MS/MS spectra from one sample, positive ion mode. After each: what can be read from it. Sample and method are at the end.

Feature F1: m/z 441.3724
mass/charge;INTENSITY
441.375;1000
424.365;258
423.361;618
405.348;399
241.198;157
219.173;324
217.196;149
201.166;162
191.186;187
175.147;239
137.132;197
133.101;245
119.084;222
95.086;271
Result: The ion is C30H49O2+. Elutes at 9.8 min.

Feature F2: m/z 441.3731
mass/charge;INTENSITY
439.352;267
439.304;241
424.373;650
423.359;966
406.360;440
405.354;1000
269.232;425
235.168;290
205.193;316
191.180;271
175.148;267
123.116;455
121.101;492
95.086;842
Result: Low-mass fragments fit 123.116 C9H15+, 121.101 C9H13+, 95.086 C7H11+. Elutes at 9.8 min.

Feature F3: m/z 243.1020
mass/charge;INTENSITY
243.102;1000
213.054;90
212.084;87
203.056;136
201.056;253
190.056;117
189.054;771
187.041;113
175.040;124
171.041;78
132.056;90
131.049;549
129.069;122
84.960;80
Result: The ion is C15H15O3+. This scan alone may not settle the call. Elutes at 9.8 min.
Peak formulas, by exact mass: 243.102 C15H15O3+ precursor; 213.054 C13H9O3+ (C2H6 lost); 212.084 C14H12O2+•; 189.054 C11H9O3+ (C4H6 lost); 131.049 C9H7O+; 129.069 C10H9+
Possible structures (probability): Auraptenol, C=C(C)C(O)Cc1c(OC)ccc2ccc(=O)oc12 as [M+H-H2O]+ 0.18; 7-prop-2-enoxy-8-prop-2-enylchromen-2-one, C=CCOc1ccc2ccc(=O)oc2c1CC=C as [M+H]+ 0.06; Micromarin F, COc1ccc2ccc(=O)oc2c1CC=C(C)CO as [M+H-H2O]+ 0.05; not listed 0.71

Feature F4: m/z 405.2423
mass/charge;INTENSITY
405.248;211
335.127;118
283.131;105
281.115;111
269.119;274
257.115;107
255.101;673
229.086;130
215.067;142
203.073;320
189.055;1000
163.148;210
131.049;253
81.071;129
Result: Low-mass fragments fit 163.148 C12H19+. Elutes at 9.7 min.

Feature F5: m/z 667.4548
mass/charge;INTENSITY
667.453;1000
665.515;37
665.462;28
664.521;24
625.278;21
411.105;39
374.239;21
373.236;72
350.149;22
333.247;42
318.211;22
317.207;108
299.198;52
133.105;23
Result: Best ion formula, uncertain: C39H64NaO7+. Elutes at 10.0 min.

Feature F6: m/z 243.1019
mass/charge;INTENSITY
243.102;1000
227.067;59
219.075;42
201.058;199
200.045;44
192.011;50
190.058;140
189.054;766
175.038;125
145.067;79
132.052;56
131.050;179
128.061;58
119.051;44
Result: C15H15O3+; most likely C15H14O3 as [M+H]+. No structure assigned. This scan alone may not settle the call. Elutes at 9.9 min.
Peak formulas, by exact mass: 243.102 C15H15O3+ precursor; 189.054 C11H9O3+ (C4H6 lost); 175.038 C10H7O3+ (C5H8 lost); 131.050 C9H7O+
Possible structures (probability): Auraptenol, C=C(C)C(O)Cc1c(OC)ccc2ccc(=O)oc12 as [M+H-H2O]+ 0.13; Meranzin, COc1ccc2ccc(=O)oc2c1CC(O)C(C)(C)O as [M+H-2H2O]+ 0.06; Micromarin F, COc1ccc2ccc(=O)oc2c1CC=C(C)CO as [M+H-H2O]+ 0.04; 8-(2,3-dihydroxypentyl)-7-methoxychromen-2-one, CCC(O)C(O)Cc1c(OC)ccc2ccc(=O)oc12 as [M+H-2H2O]+ 0.03; not listed 0.74

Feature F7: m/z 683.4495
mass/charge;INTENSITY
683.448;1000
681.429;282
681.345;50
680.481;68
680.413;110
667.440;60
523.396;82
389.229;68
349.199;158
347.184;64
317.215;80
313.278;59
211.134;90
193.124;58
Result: Best ion formula, uncertain: C39H64NaO8+. This spectrum alone may not be enough to confirm it. Elutes at 10.0 min.

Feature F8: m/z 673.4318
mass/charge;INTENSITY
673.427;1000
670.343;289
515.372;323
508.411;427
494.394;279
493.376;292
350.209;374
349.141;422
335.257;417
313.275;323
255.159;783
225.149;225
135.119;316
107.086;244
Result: Best ion formula, uncertain: C39H61O9+. This ion alone may not settle the call. Elutes at 9.7 min.

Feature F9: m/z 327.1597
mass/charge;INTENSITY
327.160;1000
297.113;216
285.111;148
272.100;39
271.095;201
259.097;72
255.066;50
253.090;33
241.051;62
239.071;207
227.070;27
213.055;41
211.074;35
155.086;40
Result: The ion is C20H23O4+. This scan alone may not settle the call. Elutes at 10.0 min.

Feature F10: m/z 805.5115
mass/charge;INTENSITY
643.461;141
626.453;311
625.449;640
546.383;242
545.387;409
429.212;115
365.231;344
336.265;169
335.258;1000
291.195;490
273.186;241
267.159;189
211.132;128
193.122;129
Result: Mass differences fit C6H12O6 to 625.449. Elutes at 9.9 min.

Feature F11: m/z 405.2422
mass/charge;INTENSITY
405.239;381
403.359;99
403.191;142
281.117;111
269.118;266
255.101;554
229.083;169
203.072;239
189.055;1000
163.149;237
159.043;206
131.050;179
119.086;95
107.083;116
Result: Low-mass fragments fit 119.086 C9H11+. Elutes at 9.7 min.

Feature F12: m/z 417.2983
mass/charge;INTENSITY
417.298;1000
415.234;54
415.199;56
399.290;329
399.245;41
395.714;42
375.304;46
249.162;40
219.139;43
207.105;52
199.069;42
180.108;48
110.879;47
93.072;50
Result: Best ion formula, uncertain: C24H42NaO4+. This scan alone may not settle the call. Elutes at 10.1 min.

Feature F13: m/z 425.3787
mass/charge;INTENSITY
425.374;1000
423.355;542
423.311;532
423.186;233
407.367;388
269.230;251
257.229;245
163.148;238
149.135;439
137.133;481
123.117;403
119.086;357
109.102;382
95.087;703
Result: Mass differences fit H2O to 407.367. Low-mass fragments fit 163.148 C12H19+, 119.086 C9H11+. Elutes at 10.1 min.

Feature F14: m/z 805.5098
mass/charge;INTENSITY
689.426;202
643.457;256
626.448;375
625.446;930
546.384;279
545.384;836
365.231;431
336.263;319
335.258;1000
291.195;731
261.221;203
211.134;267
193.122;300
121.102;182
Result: Mass differences fit C6H10O5 to 643.457, C6H12O6 to 625.446. Elutes at 10.1 min.

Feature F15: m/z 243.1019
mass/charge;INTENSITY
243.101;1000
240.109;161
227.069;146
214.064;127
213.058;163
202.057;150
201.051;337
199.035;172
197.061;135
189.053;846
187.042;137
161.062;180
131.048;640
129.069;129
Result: The ion is C15H15O3+. Elutes at 9.7 min.

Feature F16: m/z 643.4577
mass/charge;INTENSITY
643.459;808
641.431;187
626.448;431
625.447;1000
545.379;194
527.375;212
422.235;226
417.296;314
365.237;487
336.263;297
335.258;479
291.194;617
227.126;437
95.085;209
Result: Best ion formula, uncertain: C39H63O7+. Elutes at 10.1 min.

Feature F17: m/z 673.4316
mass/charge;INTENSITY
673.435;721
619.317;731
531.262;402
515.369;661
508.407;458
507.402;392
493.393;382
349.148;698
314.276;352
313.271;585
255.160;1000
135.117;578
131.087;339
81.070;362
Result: Low-mass fragments fit 135.117 C10H15+, 81.070 C6H9+. Elutes at 9.7 min.

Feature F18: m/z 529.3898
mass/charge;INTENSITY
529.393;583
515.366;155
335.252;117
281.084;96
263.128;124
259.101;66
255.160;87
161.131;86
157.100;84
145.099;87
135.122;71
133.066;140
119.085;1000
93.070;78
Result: Low-mass fragments fit 119.085 C9H11+, 93.070 C7H9+. Elutes at 9.7 min.

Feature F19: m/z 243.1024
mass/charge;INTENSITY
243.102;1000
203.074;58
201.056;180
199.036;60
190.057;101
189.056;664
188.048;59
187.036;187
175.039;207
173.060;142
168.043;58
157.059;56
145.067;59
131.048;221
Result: The ion is C15H15O3+. This scan alone may not settle the call. Elutes at 9.7 min.

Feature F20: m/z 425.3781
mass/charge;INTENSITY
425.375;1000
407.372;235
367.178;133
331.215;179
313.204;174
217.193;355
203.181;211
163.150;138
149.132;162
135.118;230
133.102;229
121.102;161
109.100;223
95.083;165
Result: The ion is C30H49O+. Elutes at 10.0 min.

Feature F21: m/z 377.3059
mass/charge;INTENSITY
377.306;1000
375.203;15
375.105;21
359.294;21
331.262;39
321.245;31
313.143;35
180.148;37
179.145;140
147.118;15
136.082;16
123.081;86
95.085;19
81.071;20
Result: The ion is C24H41O3+. This scan alone may not settle the call. Elutes at 10.1 min.

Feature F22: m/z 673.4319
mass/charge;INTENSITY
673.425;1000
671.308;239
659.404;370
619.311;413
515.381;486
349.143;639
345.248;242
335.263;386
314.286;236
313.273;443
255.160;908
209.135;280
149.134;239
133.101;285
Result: Low-mass fragments fit 133.101 C10H13+. Elutes at 9.7 min.

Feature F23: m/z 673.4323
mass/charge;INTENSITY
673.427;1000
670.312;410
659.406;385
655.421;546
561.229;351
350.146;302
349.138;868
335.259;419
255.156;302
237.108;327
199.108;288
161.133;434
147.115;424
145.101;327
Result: Mass differences fit H2O to 655.421. Low-mass fragments fit 161.133 C12H17+, 145.101 C11H13+. Elutes at 9.8 min.

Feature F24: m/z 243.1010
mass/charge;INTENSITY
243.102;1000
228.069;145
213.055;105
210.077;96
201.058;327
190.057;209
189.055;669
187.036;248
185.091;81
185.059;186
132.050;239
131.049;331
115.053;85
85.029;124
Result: The ion is C15H15O3+. This scan alone may not settle the call. Elutes at 9.8 min.

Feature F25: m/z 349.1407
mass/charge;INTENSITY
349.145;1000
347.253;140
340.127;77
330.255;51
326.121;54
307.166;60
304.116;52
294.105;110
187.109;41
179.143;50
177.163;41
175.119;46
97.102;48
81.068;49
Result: Low-mass fragments fit 97.102 C7H13+. Elutes at 9.9 min.

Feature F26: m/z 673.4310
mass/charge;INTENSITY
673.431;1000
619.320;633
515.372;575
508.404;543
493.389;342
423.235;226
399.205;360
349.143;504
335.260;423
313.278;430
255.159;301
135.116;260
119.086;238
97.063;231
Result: Best ion formula, uncertain: C39H61O9+. This ion alone may not settle the call. Elutes at 9.7 min.

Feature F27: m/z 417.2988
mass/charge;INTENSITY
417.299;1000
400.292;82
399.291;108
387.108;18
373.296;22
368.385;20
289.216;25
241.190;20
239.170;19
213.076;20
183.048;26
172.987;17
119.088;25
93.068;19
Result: Best ion formula, uncertain: C24H42NaO4+. This scan alone may not settle the call. Elutes at 10.1 min.

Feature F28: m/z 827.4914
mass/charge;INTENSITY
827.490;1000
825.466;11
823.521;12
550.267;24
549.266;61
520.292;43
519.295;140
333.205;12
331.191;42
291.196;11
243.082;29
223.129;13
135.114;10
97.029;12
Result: Low-mass fragments fit 97.029 C5H5O2+. Elutes at 9.9 min.

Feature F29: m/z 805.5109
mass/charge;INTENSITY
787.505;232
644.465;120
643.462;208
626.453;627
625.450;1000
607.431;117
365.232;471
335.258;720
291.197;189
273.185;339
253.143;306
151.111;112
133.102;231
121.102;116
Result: No annotation. Elutes at 10.1 min.

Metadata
Organism: Citrus sinensis
Instrument: maXis 4G
Preparation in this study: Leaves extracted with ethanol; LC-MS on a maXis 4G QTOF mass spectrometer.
Run details: material: leaf; method: maXis 4G LC-MS; extract: ethanol
Study: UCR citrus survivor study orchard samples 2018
